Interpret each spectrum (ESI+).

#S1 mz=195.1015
tall (over 20%): 107.086 [C8H11+ (C3H4O3 lost)]	131.086 [C10H11+ (CH2O2 + H2O lost)]	135.044 [C8H7O2+ (C3H8O lost)]	135.080	149.096 [C10H13O+ (CH2O2 lost)]	177.091 [C11H13O2+ (H2O lost)]	195.102 [C11H15O3+ (precursor)] | medium (5 to 20%): 58.066	91.054 [C7H7+]	93.070 [C7H9+]	105.070 [C8H9+ (C3H6O3 lost)]	121.101	133.101 [C10H13+ (CH2O3 lost)]	150.055	153.091 [C9H13O2+ (C2H2O lost)]	159.081 [C11H11O+ (2 H2O lost)]	178.050 | short (up to 5%): 79.054 [C6H7+]	89.060	138.066	150.101	178.096
Interpretation: Ion C11H15O3+, likely [M+H]+ of C11H14O3; structure open. RT 75 s.

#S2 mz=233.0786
tall (over 20%): 87.044 [C4H7O2+]	95.049 [C6H7O+]	99.044 [C5H7O2+]	109.065 [C7H9O+]	151.076 [C9H11O2+ (C2H3NaO2 lost)]	153.091 [C9H13O2+ (C2HNaO2 lost)]	169.086 [C9H13O3+ (C2HNaO lost)]	179.107	181.086 [C10H13O3+ (CHNaO lost)]	197.081 [C10H13O4+ (CHNa lost)]	199.097	233.079 [C11H14NaO4+ (precursor)] | medium (5 to 20%): 81.070 [C6H9+]	83.049 [C5H7O+]	111.080 [C7H11O+]	117.055 [C5H9O3+]	135.080	137.060 [C8H9O2+ (C3H5NaO2 lost)]	139.039 [C7H7O3+ (C4H7NaO lost)]	139.075 [C8H11O2+ (C3H3NaO2 lost)]	179.070 [C10H11O3+ (CH3NaO lost)]	197.117
Interpretation: Ion C11H14NaO4+, likely [M+Na]+ of C11H14O4; structure open. RT 73 s.

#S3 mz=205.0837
tall (over 20%): 147.042 [C7H8NaO2+ (C3H6O lost)]	151.076 [C9H11O2+ (CH3NaO lost)]	169.086 [C9H13O3+ (CHNa lost)]	205.084 [C10H14NaO3+ (precursor)] | medium (5 to 20%): 93.070 [C7H9+]	99.044 [C5H7O2+]	107.085 [C8H11+ (C2H3NaO3 lost)]	109.065 [C7H9O+ (C3H5NaO2 lost)]	111.080 [C7H11O+ (C3H3NaO2 lost)]	123.080	127.075 [C7H11O2+ (C3H3NaO lost)]	133.065 [C9H9O+ (CH5NaO2 lost)]	135.081	136.076	141.091 [C8H13O2+ (C2HNaO lost)]	148.045	153.091 [C9H13O2+ (CHNaO lost)]	170.090	187.097 | short (up to 5%): 97.065 [C6H9O+]	125.060 [C7H9O2+ (C3H5NaO lost)]	171.102
Interpretation: Best ion formula, uncertain: C10H14NaO3+. RT 71 s.
Candidates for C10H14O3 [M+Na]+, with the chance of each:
- 2,2,6-trimethyl-7,7a-dihydro-3aH-1,3-benzodioxol-4-one, CC1=CC(=O)C2OC(C)(C)OC2C1 (0.05)
- 2,2-dimethyl-4,4a,8,8a-tetrahydro-1,3-benzodioxin-5-one, CC1(C)OCC2C(=O)C=CCC2O1 (0.04)
- 2,2,3a-trimethyl-4,7a-dihydro-1,3-benzodioxol-5-one, CC1(C)OC2C=CC(=O)CC2(C)O1 (0.03)
- other (0.88)

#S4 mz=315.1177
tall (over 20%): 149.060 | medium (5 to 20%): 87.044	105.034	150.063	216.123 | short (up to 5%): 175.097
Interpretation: Fragments with one fitting formula: 87.044 C4H7O2+. Ranked ion formulas (unconfirmed): C13H19N2O7+ 0.37. RT 72 s.

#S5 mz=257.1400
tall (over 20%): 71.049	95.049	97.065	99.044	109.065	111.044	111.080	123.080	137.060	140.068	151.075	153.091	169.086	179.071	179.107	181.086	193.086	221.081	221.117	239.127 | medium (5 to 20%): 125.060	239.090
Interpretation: Fragments with one fitting formula: 125.060 C7H9O2+, 71.049 C4H7O+. RT 73 s.

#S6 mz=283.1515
tall (over 20%): 283.151 [C13H24NaO5+ (precursor)] | short (up to 5%): 89.060 [C4H9O2+]	95.049 [C6H7O+]	95.086 [C7H11+]	97.064 [C6H9O+]	99.044 [C5H7O2+]	109.065 [C7H9O+]	123.081	167.070	183.100 [C8H16NaO3+]	215.060	223.095 [C10H16NaO4+ (C3H8O lost)]	224.098	225.076	225.110 [C10H18NaO4+ (C3H6O lost)]	265.105	265.141 [C13H22NaO4+ (H2O lost)]
Interpretation: Ion C13H24NaO5+, likely [M+Na]+ of C13H24O5; structure open. RT 71 s.

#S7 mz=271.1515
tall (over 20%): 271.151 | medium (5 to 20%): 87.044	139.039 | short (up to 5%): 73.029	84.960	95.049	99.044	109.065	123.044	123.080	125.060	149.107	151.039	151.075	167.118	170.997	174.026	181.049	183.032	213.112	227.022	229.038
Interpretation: Fragments with one fitting formula: 149.107 C9H13N2+, 87.044 C4H7O2+, 73.029 C3H5O2+. RT 75 s.

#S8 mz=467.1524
tall (over 20%): 123.044 [C7H7O2+]	139.039 [C7H7O3+]	155.070 [C8H11O3+]	225.111 [C10H18NaO4+]	291.085	467.153 [C20H28NaO11+ (precursor)] | medium (5 to 20%): 185.042 [C6H10NaO5+]	219.023	304.094	305.098 [C14H18NaO6+] | short (up to 5%): 75.010	85.028 [C4H5O2+]	140.069	265.104 [C12H18NaO5+]	336.047
Interpretation: Best ion formula, uncertain: C20H28NaO11+. A better scan would help confirm this. RT 75 s.
Candidates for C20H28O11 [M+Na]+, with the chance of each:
- C=CC1C(OC2OC(CO)C(O)C(O)C2O)OC=C(C(=O)OC)C1C=CCC(=O)OC (0.13)
- other (0.87)

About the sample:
Organism: Homo sapiens
MS platform: Q Exactive
This injection: time: day 3; method: C18 reverse phase, positive ESI, Q Exactive; material: oral cavity swab; extract: ethanol-water (9:1)
Accession: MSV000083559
